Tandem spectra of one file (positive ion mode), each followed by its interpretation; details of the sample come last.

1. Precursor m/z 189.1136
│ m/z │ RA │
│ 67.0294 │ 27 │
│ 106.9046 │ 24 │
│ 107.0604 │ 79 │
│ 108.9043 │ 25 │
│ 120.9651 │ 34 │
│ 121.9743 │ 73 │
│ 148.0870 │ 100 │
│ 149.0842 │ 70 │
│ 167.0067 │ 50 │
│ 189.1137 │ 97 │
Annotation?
Tentative composition C10H13N4+. Some main peaks are unassigned, so the spectrum may be mixed. RT = 7.8 min

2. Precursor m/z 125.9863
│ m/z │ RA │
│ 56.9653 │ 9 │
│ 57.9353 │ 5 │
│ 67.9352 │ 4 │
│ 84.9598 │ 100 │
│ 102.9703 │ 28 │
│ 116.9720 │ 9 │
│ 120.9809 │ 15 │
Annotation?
Reads as inorganic or metal-containing ion. RT = 7.8 min

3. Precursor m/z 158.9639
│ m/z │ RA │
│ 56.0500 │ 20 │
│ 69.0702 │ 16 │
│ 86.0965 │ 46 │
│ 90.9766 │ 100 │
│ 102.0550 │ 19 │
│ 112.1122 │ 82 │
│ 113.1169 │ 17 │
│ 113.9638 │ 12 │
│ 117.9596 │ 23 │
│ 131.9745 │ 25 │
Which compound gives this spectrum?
Reads as inorganic or metal-containing ion. RT = 7.8 min

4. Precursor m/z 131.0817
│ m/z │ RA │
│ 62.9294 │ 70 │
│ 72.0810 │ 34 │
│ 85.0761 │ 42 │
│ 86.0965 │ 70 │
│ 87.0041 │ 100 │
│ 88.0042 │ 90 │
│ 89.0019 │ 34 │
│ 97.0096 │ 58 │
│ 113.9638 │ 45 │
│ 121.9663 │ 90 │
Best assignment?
The ion is C5H11N2O2+. This scan alone may not settle the call. Some main peaks are unassigned, so the spectrum may be mixed. RT = 7.7 min

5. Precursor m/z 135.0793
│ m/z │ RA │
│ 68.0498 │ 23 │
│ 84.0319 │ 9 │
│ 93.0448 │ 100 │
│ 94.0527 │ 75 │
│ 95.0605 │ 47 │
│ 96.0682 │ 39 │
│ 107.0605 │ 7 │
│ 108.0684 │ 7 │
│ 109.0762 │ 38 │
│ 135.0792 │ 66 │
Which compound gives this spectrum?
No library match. No formula scored well. Small ions: 107.0605 C6H7N2+, 95.0605 C5H7N2+, 93.0448 C5H5N2+, 68.0498 C4H6N+. RT = 7.7 min

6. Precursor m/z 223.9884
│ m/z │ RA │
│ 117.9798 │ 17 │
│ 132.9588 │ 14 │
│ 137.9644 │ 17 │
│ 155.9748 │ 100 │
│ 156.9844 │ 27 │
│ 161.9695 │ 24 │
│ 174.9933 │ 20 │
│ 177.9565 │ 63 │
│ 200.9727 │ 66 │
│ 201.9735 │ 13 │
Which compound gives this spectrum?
Reads as inorganic or metal-containing ion. RT = 7.8 min

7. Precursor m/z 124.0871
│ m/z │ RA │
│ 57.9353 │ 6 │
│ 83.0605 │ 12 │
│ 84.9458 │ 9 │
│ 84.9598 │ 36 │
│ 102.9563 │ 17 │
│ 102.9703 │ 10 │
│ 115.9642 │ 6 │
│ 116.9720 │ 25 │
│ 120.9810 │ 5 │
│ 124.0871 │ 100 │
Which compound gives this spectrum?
Tentative composition C6H10N3+. RT = 7.8 min

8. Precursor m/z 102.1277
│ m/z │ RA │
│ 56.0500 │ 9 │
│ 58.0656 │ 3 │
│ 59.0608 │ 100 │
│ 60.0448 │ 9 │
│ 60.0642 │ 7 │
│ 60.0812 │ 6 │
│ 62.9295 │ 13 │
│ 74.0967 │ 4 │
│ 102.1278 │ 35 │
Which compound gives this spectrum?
The ion is C6H16N+. Some main peaks are unassigned, so the spectrum may be mixed. RT = 7.7 min

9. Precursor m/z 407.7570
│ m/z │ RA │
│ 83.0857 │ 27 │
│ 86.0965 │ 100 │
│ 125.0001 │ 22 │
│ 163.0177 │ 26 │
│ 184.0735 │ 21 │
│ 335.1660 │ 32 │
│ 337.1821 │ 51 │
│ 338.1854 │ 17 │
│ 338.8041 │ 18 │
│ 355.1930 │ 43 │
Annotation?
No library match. No formula scored well. Small ions: 86.0965 C5H12N+, 83.0857 C6H11+. RT = 7.8 min

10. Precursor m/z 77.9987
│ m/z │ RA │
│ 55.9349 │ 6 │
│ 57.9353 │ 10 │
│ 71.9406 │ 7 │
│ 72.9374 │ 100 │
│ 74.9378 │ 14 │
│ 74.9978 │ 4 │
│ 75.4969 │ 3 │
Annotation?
Reads as inorganic or metal-containing ion. RT = 7.8 min

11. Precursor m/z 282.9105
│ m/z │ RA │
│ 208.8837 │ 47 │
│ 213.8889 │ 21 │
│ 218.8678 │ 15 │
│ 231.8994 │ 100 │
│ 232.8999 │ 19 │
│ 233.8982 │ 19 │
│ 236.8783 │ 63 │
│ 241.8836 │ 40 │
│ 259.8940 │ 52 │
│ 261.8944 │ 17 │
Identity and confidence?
Reads as inorganic or metal-containing ion. RT = 7.8 min

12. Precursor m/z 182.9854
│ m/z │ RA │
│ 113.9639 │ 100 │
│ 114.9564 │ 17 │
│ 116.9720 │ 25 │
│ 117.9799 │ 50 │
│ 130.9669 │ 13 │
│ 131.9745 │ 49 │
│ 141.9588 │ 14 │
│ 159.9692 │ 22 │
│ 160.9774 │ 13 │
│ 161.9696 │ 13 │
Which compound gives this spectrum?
Reads as inorganic or metal-containing ion. RT = 7.7 min

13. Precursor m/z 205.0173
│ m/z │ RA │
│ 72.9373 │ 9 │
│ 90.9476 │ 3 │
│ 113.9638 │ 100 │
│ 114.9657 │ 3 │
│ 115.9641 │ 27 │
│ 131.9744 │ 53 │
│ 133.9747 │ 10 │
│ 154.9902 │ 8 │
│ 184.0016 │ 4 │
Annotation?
Reads as inorganic or metal-containing ion. RT = 7.8 min

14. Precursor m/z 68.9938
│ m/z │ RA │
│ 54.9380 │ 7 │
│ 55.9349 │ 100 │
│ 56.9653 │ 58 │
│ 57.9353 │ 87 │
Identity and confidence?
Reads as inorganic or metal-containing ion. RT = 7.8 min

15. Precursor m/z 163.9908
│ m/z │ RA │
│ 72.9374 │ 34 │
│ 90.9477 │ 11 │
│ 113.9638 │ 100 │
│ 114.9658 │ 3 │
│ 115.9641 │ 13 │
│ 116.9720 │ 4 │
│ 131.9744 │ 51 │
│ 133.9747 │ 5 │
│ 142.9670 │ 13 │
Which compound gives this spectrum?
Reads as inorganic or metal-containing ion. RT = 7.8 min

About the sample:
Species: Mus musculus
Acquired on: Q-Exactive
Study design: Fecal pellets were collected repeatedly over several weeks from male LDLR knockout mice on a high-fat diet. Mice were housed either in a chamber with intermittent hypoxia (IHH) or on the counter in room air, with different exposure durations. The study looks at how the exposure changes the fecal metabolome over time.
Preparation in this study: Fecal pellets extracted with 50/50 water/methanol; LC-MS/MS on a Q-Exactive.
Time: collection 4
Cage: 1
Medium: high-fat diet
Treatment: intermittent hypoxia (IHH)
Dose: 8 weeks
Latitude and longitude as deposited: 32.84 N, 117.26 W
Setting: In chamber
Genotype: LDLR knockout
Material: feces
Extract: 50/50 water/methanol
Data set: Mouse Fecal Metabolites
